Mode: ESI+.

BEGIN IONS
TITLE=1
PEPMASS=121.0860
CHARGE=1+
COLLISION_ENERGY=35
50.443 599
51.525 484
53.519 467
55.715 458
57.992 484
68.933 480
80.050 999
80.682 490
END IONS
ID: Ion formula probably C5H13O3+. Some main peaks are unassigned, so the spectrum may be mixed. RT 22.4 min.

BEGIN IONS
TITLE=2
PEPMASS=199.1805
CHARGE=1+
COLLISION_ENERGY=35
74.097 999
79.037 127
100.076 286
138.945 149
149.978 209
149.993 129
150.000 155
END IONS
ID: Ion formula probably C11H23N2O+. RT 22.4 min.
Assigned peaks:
- 100.076: C5H10NO+
- 74.097: C4H12N+
Ranked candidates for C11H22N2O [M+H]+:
- 0.42 3-cyclohexyl-1,1-diethylurea, CCN(CC)C(=O)NC1CCCCC1
- 0.58 something else

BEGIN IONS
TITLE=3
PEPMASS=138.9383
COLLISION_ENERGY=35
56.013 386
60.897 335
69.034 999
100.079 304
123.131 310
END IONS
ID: Ion formula probably C4HClNaS+. A better scan would help confirm this. Some main peaks are unassigned, so the spectrum may be mixed. The spectrum may be mixed. RT 22.4 min.

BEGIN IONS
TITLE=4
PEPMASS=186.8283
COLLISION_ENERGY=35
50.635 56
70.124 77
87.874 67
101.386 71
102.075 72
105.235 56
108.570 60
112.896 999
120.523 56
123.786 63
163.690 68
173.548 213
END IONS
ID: Reads as inorganic or metal-containing ion. A better scan would help confirm this. RT 22.4 min.

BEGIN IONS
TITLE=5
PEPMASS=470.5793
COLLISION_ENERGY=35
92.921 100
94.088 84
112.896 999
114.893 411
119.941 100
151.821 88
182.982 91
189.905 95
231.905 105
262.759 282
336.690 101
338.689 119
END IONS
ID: Reads as inorganic or metal-containing ion. RT 22.4 min.

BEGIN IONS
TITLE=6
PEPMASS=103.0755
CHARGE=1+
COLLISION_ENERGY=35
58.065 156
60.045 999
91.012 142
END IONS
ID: Likely formula C5H10O2 ([M+H]+, ion C5H11O2+). Some main peaks are unassigned, so the spectrum may be mixed. RT 22.4 min.

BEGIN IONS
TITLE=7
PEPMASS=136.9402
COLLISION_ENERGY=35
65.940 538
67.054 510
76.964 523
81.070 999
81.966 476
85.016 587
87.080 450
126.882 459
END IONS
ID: Reads as inorganic or metal-containing ion. A better scan would help confirm this. RT 22.4 min.

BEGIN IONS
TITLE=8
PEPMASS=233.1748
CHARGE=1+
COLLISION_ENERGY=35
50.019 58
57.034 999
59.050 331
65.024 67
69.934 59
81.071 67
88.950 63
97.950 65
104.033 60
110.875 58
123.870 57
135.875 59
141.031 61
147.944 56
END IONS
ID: Ion formula C12H25O4+; adduct and structure open. A better scan would help confirm this. RT 22.4 min.
Assigned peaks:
- 81.071: C6H9+
- 65.024: CH5O3+
- 59.050: C3H7O+
- 57.034: C3H5O+

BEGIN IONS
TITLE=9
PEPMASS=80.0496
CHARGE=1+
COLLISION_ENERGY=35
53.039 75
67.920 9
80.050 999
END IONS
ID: Ion formula C5H6N+; adduct and structure open. A better scan would help confirm this. RT 22.4 min.
Assigned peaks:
- 80.050: C5H6N+ (precursor)
- 53.039: C4H5+

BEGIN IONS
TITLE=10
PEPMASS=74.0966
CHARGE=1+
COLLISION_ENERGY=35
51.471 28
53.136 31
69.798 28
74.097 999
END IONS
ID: Ion formula probably C4H12N+. A better scan would help confirm this. RT 22.4 min.

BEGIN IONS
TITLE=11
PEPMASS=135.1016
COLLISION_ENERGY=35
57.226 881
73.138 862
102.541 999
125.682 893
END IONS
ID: Ion formula C6H15O3+; adduct and structure open. A better scan would help confirm this. Some main peaks are unassigned, so the spectrum may be mixed. RT 22.5 min.

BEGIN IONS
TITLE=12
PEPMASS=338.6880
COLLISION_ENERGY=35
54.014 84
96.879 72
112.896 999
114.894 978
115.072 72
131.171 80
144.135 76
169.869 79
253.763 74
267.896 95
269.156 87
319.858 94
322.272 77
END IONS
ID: Reads as inorganic or metal-containing ion. A better scan would help confirm this. RT 22.5 min.

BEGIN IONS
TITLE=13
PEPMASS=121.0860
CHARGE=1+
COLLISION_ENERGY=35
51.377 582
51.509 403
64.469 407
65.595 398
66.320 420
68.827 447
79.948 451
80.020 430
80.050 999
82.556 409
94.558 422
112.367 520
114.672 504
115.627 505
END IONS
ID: Likely formula C5H12O3 ([M+H]+, ion C5H13O3+). Some main peaks are unassigned, so the spectrum may be mixed. RT 22.5 min.

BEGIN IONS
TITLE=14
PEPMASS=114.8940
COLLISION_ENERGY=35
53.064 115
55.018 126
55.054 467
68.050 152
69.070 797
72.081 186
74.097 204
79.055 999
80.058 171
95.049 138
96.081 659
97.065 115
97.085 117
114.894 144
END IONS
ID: Not annotated. RT 22.5 min.

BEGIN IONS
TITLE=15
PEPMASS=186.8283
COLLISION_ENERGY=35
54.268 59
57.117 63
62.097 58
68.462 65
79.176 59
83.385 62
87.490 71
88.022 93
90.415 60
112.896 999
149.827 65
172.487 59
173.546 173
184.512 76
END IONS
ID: Reads as inorganic or metal-containing ion. A better scan would help confirm this. RT 22.5 min.

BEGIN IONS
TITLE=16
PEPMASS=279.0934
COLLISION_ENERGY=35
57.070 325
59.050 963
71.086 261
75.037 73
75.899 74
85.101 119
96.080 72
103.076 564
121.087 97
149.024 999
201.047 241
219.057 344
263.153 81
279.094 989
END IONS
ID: Ion formula probably C18H16OP+. The spectrum may be mixed. RT 22.5 min.

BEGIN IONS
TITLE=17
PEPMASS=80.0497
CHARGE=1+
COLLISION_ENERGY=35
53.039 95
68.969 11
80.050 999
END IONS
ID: Ion formula C5H6N+; adduct and structure open. A better scan would help confirm this. RT 22.5 min.
Assigned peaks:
- 80.050: C5H6N+ (precursor)
- 53.039: C4H5+

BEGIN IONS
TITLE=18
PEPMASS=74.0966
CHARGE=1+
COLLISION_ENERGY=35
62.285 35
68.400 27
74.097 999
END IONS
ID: Ion formula probably C4H12N+. A better scan would help confirm this. RT 22.5 min.

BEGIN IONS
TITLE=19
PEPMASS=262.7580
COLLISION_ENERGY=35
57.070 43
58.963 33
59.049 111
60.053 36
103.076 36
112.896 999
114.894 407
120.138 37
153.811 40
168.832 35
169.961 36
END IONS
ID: Reads as inorganic or metal-containing ion. A better scan would help confirm this. RT 22.5 min.

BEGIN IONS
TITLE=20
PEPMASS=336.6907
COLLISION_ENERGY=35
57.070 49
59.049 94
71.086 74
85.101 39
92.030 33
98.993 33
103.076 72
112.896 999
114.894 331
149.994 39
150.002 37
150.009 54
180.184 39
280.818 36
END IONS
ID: Reads as inorganic or metal-containing ion. RT 22.5 min.

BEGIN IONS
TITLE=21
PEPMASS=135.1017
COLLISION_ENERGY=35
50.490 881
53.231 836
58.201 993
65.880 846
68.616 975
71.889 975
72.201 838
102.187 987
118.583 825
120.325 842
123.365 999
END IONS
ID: Ion formula C6H15O3+; adduct and structure open. A better scan would help confirm this. Some main peaks are unassigned, so the spectrum may be mixed. RT 22.5 min.

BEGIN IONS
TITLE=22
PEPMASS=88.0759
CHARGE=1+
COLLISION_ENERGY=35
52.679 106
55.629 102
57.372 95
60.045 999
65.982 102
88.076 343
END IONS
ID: Likely formula C4H9NO ([M+H]+, ion C4H10NO+). A better scan would help confirm this. RT 22.6 min.
Assigned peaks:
- 88.076: C4H10NO+ (precursor)
- 60.045: C2H6NO+
Ranked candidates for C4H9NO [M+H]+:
- 0.21 N-ethylacetamide, CCNC(C)=O
- 0.79 something else

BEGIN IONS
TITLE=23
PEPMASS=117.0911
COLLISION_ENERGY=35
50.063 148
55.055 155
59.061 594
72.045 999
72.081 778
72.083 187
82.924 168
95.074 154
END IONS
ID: Ion formula C6H13O2+; adduct and structure open. A better scan would help confirm this. Some main peaks are unassigned, so the spectrum may be mixed. RT 22.6 min.

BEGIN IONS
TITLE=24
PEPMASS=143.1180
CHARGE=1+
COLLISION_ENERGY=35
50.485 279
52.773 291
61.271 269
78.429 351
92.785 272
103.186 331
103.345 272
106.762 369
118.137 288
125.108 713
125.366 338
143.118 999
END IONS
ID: Ion formula C7H15N2O+; adduct and structure open. A better scan would help confirm this. Some main peaks are unassigned, so the spectrum may be mixed. RT 22.6 min.

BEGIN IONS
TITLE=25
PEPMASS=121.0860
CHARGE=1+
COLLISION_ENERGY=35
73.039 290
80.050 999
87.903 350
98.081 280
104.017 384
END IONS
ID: Ion formula probably C5H13O3+. Some main peaks are unassigned, so the spectrum may be mixed. RT 22.6 min.

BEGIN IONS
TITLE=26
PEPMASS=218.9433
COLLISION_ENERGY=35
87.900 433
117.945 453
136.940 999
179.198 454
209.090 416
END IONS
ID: Reads as inorganic or metal-containing ion. RT 22.6 min.

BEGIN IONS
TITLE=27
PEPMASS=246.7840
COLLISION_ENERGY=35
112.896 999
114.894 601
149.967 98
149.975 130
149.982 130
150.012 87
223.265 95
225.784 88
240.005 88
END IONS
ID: Reads as inorganic or metal-containing ion. RT 22.6 min.

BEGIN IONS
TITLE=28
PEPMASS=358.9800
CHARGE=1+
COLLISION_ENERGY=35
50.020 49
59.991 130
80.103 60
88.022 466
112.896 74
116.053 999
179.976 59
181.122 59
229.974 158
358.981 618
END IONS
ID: Likely aluminium adduct ion: AlC15H8O7S+. RT 22.6 min.

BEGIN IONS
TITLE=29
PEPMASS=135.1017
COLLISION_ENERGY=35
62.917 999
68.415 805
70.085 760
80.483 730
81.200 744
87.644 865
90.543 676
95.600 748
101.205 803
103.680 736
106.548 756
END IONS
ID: Ion formula probably C6H15O3+. A better scan would help confirm this. Some main peaks are unassigned, so the spectrum may be mixed. RT 22.6 min.

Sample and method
Organism: Vibrio cholerae
Mass spectrometer: Thermo Fusion Orbitrap
This injection: method: hilic pos; material: bacterial cells; strain: N16961 background
Project: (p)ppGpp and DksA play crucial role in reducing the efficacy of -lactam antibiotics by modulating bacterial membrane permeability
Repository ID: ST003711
